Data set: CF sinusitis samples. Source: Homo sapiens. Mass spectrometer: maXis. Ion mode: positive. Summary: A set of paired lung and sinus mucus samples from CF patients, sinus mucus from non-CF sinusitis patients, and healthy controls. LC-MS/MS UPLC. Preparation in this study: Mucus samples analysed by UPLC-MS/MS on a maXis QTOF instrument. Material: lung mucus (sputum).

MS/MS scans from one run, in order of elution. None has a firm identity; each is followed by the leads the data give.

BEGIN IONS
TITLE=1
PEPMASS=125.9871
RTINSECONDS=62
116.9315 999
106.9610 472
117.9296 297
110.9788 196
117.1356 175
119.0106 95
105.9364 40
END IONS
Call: Reads as inorganic or metal-containing ion. Confidence 0.65.

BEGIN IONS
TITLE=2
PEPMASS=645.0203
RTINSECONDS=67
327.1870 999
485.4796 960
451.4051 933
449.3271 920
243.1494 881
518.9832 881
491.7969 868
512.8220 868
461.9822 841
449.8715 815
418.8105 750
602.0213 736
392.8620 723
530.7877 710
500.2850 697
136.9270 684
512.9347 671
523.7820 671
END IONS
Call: Reads as inorganic or metal-containing ion. Confidence 0.65.

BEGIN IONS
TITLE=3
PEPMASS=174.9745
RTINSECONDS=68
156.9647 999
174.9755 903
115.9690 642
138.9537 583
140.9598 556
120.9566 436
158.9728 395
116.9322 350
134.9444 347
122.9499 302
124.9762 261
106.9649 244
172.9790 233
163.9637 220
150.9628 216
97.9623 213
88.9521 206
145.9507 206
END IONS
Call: Reads as inorganic or metal-containing ion. Confidence 0.65.

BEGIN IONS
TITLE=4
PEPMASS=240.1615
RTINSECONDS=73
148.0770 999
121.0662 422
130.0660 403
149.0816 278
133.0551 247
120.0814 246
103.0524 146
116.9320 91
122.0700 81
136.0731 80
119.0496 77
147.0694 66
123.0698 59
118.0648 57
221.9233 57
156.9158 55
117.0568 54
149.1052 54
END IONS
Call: The ion is C13H22NO3+. This scan alone may not settle the call. Much of the strong signal is not assigned to this ion.

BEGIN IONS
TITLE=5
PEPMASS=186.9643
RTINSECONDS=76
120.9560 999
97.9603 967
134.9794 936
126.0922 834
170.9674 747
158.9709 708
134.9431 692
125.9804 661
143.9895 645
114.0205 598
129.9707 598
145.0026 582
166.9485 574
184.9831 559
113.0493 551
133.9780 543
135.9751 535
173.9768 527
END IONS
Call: Reads as inorganic or metal-containing ion. Confidence 0.65.

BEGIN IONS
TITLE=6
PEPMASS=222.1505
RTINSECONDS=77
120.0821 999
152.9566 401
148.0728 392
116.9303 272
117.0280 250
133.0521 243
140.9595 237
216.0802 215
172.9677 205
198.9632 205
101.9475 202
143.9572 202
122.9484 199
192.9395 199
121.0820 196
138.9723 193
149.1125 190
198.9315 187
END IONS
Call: The ion is C13H20NO2+. Much of the strong signal is not assigned to this ion.

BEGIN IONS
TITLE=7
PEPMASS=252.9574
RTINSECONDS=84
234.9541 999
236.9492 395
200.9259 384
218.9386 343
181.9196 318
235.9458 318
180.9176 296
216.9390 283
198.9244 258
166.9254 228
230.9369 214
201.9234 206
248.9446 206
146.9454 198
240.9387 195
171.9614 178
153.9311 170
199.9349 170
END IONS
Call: Reads as inorganic or metal-containing ion. Confidence 0.65.

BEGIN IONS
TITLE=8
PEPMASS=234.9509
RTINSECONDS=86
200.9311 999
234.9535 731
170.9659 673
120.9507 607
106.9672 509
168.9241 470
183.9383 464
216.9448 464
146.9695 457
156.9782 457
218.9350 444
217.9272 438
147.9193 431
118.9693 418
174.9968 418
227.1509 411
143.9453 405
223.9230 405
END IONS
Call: Reads as inorganic or metal-containing ion. Confidence 0.65.

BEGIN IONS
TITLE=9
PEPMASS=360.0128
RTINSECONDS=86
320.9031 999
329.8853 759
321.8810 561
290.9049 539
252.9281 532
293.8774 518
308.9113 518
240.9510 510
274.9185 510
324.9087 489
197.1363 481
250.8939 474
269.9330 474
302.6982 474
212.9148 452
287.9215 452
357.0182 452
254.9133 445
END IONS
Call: Reads as inorganic or metal-containing ion. Confidence 0.65.

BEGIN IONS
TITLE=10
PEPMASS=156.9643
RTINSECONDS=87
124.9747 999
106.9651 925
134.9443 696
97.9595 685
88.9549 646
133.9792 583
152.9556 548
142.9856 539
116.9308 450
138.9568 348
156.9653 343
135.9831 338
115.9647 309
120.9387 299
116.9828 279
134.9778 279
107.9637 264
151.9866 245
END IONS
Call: Reads as inorganic or metal-containing ion. Confidence 0.65.

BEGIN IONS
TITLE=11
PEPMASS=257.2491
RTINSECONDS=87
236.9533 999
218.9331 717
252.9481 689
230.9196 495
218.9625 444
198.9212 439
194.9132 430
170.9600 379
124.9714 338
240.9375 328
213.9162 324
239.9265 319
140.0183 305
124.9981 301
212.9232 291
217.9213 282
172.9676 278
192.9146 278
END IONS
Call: Ion formula probably C16H33O2+. Much of the strong signal is not assigned to this ion.

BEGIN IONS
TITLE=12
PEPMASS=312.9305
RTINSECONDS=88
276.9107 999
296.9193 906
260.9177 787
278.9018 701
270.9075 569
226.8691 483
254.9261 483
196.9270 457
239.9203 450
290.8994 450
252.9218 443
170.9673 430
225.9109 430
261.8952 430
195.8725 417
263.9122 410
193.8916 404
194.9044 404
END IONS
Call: Reads as inorganic or metal-containing ion. Confidence 0.65.

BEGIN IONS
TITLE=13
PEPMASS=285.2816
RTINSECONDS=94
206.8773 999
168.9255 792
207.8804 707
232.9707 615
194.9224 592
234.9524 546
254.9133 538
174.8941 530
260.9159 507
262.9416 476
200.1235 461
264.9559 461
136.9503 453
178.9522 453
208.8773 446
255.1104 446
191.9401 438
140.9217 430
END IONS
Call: Ion formula probably C18H37O2+. Much of the strong signal is not assigned to this ion.

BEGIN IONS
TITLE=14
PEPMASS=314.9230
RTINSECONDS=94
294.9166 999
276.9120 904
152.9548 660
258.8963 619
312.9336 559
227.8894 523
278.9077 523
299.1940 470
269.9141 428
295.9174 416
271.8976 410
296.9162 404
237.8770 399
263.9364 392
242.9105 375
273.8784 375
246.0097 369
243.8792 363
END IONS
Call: Reads as inorganic or metal-containing ion. Confidence 0.65.

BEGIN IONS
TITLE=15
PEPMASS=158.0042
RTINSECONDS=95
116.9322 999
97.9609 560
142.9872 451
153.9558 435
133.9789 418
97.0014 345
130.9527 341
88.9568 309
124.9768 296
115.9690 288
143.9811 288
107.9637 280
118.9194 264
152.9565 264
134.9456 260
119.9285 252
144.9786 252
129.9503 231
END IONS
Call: Reads as inorganic or metal-containing ion. Confidence 0.65.

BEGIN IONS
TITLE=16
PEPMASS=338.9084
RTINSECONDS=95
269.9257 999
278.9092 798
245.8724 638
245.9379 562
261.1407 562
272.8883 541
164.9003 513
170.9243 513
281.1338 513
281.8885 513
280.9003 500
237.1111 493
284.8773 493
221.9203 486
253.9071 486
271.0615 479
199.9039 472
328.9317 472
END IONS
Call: Reads as inorganic or metal-containing ion. Confidence 0.65.

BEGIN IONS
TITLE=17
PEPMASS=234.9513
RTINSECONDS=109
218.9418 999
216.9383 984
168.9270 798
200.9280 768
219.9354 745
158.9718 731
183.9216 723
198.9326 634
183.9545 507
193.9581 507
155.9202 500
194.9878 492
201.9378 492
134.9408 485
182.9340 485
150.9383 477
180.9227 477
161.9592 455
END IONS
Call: Reads as inorganic or metal-containing ion. Confidence 0.65.

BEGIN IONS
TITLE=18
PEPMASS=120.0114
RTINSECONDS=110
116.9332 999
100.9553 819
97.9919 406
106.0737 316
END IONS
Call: Reads as inorganic or metal-containing ion. Confidence 0.65.

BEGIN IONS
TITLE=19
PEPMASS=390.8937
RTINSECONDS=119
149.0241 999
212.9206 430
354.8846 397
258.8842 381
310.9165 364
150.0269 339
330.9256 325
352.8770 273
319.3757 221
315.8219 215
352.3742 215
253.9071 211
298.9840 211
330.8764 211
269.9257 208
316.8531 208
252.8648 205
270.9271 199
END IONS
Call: Reads as inorganic or metal-containing ion. Confidence 0.65.

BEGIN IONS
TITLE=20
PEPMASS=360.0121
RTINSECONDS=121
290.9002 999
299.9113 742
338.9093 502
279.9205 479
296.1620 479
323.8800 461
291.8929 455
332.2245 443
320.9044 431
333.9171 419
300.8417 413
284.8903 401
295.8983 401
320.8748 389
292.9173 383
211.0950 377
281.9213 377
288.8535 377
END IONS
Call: Reads as inorganic or metal-containing ion. Confidence 0.65.

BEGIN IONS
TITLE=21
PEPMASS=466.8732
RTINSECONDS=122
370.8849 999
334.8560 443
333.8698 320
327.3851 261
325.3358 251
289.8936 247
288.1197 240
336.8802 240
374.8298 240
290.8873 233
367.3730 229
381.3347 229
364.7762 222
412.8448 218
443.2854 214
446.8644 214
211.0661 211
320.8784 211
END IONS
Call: Reads as inorganic or metal-containing ion. Confidence 0.65.

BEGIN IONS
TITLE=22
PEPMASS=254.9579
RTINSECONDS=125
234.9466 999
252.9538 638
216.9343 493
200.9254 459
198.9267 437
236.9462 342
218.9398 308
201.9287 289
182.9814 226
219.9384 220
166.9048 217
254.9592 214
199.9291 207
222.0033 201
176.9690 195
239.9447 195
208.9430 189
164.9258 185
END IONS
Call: Reads as inorganic or metal-containing ion. Confidence 0.65.

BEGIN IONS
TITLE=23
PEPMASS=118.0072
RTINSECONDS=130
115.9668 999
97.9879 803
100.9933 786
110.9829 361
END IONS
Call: Reads as inorganic or metal-containing ion. Confidence 0.65.

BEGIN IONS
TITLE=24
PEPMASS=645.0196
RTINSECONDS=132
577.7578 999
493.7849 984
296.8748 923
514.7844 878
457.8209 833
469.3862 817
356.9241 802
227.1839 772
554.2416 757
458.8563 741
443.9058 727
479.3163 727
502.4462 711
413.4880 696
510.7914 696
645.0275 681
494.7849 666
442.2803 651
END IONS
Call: Reads as inorganic or metal-containing ion. Confidence 0.65.

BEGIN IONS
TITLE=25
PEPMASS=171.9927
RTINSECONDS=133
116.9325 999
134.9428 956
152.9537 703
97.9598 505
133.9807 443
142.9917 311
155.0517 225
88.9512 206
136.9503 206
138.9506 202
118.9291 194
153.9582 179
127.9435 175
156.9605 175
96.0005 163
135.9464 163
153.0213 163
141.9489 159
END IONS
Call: Reads as inorganic or metal-containing ion. Confidence 0.65.
